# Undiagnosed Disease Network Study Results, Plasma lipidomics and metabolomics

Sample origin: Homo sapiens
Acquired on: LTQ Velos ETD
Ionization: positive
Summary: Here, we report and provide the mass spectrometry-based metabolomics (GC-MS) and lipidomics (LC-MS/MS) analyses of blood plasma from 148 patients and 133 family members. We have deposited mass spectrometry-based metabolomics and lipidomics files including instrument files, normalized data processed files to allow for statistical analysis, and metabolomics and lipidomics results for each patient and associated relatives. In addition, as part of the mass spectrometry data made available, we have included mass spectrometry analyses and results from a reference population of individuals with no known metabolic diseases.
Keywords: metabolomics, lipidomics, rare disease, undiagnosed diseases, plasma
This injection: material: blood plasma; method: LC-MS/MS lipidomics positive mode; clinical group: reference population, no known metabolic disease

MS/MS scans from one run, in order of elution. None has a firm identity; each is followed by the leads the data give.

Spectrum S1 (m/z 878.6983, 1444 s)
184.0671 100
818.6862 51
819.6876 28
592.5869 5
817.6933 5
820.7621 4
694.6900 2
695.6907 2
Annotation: Ion formula probably C52H97NO7P+.

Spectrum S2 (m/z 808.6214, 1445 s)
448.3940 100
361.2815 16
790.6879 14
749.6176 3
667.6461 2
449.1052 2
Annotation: The ion is C47H87NO7P+. A better scan would help confirm this.

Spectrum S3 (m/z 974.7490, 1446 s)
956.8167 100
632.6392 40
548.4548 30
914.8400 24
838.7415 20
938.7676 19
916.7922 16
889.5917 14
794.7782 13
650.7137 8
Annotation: Ion formula probably C54H104NO13+.

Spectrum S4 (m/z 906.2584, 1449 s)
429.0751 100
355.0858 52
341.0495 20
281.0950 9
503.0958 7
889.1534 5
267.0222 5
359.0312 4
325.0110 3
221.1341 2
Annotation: Likely siloxane background ion. A better scan would help confirm this. Estimated probability 0.93.

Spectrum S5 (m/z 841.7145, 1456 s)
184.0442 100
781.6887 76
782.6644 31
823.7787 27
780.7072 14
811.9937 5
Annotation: Likely the lipid SM 44:2;O2 (C49H97N2O6P, [M+H]+). A better scan would help confirm this. Estimated probability 0.74.

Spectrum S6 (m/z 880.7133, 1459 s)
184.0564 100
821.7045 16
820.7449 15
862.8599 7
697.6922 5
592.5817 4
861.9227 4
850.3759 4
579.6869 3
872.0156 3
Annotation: The ion is C52H99NO7P+. A better scan would help confirm this.

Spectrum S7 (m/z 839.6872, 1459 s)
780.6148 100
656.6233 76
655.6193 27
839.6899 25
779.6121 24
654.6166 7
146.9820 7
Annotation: Ion formula probably C47H95N2NaO6P+. What was isolated is the M+2 isotope of that ion.

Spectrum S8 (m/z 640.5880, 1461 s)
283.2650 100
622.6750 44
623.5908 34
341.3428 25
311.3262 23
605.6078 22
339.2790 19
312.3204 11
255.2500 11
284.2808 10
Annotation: Ion formula probably C39H78NO5+.

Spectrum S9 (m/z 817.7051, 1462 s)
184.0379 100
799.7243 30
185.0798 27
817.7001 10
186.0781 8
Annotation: Ion formula probably C47H96N2O6P+. What was isolated is the M+2 isotope of that ion.

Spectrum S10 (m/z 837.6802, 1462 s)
654.6166 100
778.6085 43 C44H86NNaO6P+ (C3H9N lost)
146.9819 11 C2H5NaO4P+
837.6824 4 C47H95N2NaO6P+ (precursor)
614.6234 2
632.6349 2
Annotation: Likely the lipid SM 42:1;O2 (C47H95N2O6P, [M+Na]+). Estimated probability 0.83.

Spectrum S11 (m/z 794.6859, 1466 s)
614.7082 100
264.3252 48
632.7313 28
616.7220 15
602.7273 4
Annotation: The ion is C48H92NO7+. A better scan would help confirm this. Some main peaks are unassigned, so the spectrum may be mixed.

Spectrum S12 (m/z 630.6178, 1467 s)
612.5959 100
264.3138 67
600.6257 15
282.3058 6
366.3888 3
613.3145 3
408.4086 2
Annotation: Ion formula probably C42H80NO2+. A better scan would help confirm this. Some main peaks are unassigned, so the spectrum may be mixed.

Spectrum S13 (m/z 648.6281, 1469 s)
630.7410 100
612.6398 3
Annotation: The ion is C42H82NO3+. A better scan would help confirm this. Some main peaks are unassigned, so the spectrum may be mixed.

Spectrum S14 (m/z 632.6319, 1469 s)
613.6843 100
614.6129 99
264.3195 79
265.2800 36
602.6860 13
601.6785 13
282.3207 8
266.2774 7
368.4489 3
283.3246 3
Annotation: The ion is C42H82NO2+. A better scan would help confirm this. Some main peaks are unassigned, so the spectrum may be mixed.

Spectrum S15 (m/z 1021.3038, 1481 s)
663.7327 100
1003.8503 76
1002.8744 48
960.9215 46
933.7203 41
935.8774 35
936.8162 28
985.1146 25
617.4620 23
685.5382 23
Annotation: Ion formula probably C47H54N2NaO22+. Another ion of the same compound would help confirm this. Some main peaks are unassigned, so the spectrum may be mixed.
